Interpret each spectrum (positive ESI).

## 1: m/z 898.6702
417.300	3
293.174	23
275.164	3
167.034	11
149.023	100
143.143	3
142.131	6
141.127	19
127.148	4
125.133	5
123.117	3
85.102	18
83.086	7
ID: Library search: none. No formula scored well. Fragments with one fitting formula: 85.102 C6H13+, 83.086 C6H11+. Retention time: 7.3 min.

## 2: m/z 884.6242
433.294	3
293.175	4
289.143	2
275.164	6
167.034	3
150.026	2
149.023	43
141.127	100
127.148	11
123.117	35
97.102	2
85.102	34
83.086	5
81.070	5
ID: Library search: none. No formula scored well. Fragments with one fitting formula: 127.148 C9H19+, 123.117 C9H15+, 85.102 C6H13+, 83.086 C6H11+, 81.070 C6H9+. Retention time: 7.2 min.

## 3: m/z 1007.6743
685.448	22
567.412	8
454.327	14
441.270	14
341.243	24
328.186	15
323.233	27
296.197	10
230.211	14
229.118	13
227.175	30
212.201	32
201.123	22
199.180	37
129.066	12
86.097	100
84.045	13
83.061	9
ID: [M+H]+ of C51H90N8O12; a weak lead is Lichenysin G13, CCC(C)CCCCCCC1CC(=O)NC(CCC(N)=O)C(=O)NC(CC(C)C)C(=O)NC(CC(C)C)C(=O)NC(C(C)C)C(=O)NC(CC(=O)O)C(=O)NC(CC(C)C)C(=O)NC(C(C)CC)C(=O)O1 or something close to it. Likely class: Peptidomimetics. Retention time: 7.2 min.
Assigned peaks: 83.061 C4H7N2+; 84.045 C4H6NO+; 86.097 C5H12N+; 129.066 C5H9N2O2+; 199.180 C11H23N2O+; 201.123 C9H17N2O3+; 212.201 C13H26NO+; 227.175 C12H23N2O2+; 229.118 C10H17N2O4+; 230.211 C13H28NO2+; 296.197 C15H26N3O3+; 323.233 C18H31N2O3+; 341.243 C18H33N2O4+; 454.327 C24H44N3O5+

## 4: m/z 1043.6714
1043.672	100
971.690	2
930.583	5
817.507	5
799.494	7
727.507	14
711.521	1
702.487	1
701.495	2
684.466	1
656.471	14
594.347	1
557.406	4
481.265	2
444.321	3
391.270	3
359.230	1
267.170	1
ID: [M+Na]+ of C52H92N8O12; a weak lead is CCCCCCCCCCCC1CC(=O)NC(CCC(N)=O)C(=O)NC(CC(C)C)C(=O)NC(CC(C)C)C(=O)NC(C(C)C)C(=O)NC(CC(=O)O)C(=O)NC(CC(C)C)C(=O)NC(C(C)CC)C(=O)O1 or something close to it. Likely class: Peptidomimetics. Retention time: 7.3 min.
Assigned peaks: 267.170 C14H23N2O3+; 930.583 C49H80N5O12+; 1043.672 precursor

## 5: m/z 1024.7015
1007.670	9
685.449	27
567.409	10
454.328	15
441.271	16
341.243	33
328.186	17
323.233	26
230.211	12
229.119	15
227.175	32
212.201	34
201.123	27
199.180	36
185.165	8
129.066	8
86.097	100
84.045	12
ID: [M+NH4]+ of C51H90N8O12; a weak lead is Lichenysin G13, CCC(C)CCCCCCC1CC(=O)NC(CCC(N)=O)C(=O)NC(CC(C)C)C(=O)NC(CC(C)C)C(=O)NC(C(C)C)C(=O)NC(CC(=O)O)C(=O)NC(CC(C)C)C(=O)NC(C(C)CC)C(=O)O1 or something close to it. Likely class: Peptidomimetics. Retention time: 7.1 min.
Assigned peaks: 84.045 C4H6NO+; 86.097 C5H12N+; 129.066 C5H9N2O2+; 185.165 C10H21N2O+; 199.180 C11H23N2O+; 201.123 C9H17N2O3+; 212.201 C13H26NO+; 227.175 C12H23N2O2+; 230.211 C13H28NO2+; 323.233 C18H31N2O3+; 328.186 C15H26N3O5+; 341.243 C18H33N2O4+

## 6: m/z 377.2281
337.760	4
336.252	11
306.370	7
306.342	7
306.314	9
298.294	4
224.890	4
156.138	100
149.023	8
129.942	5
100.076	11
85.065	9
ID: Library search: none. Ranked ion formulas (unconfirmed): C17H33N2O7+ (score 0.31, explains 50%). Fragments with one fitting formula: 100.076 C5H10NO+, 85.065 C5H9O+. Retention time: 7.2 min.

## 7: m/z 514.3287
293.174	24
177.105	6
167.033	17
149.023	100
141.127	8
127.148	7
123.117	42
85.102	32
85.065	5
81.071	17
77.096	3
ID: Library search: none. Ranked ion formulas (unconfirmed): C27H49NO6P+ (score 0.82, explains 96%). If right, neutral C27H48NO6P, [M+H]+. Under C27H49NO6P+: assigned ions: 149.023 C8H5O3+, 141.127 C9H17O+, 127.148 C9H19+, 123.117 C9H15+, 85.102 C6H13+, 85.065 C5H9O+, 81.071 C6H9+. Retention time: 7.1 min.

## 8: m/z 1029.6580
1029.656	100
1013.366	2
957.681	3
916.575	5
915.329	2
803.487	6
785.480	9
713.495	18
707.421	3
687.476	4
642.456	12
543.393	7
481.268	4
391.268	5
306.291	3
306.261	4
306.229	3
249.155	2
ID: Ion C51H90N8NaO12+, likely [M+Na]+ of C51H90N8O12; structure open. Likely class: Peptidomimetics. Retention time: 7.1 min.
Candidates for C51H90N8O12 [M+Na]+, with the chance of each: Lichenysin G13, CCC(C)CCCCCCC1CC(=O)NC(CCC(N)=O)C(=O)NC(CC(C)C)C(=O)NC(CC(C)C)C(=O)NC(C(C)C)C(=O)NC(CC(=O)O)C(=O)NC(CC(C)C)C(=O)NC(C(C)CC)C(=O)O1, p=0.12; [Val7]lichenysin G14, CC(C)CCCCCCCCC1CC(=O)NC(CCC(N)=O)C(=O)NC(CC(C)C)C(=O)NC(CC(C)C)C(=O)NC(C(C)C)C(=O)NC(CC(=O)O)C(=O)NC(CC(C)C)C(=O)NC(C(C)C)C(=O)O1, p=0.04; none of these, p=0.84
Assigned peaks: 306.261 C12H32N7O2+; 306.291 C19H36N3+; 1029.656 precursor

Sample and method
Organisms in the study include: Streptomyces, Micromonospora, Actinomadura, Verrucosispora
MS platform: Q Exactive
Study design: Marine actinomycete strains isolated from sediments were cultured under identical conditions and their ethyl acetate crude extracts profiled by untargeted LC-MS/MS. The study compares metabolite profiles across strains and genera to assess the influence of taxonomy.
Sample: strain: PTE-083; material: bacterial culture crude extract; extract: ethyl acetate; time: 7 days; method: Q Exactive, C18, positive mode; medium: medium A1
Title: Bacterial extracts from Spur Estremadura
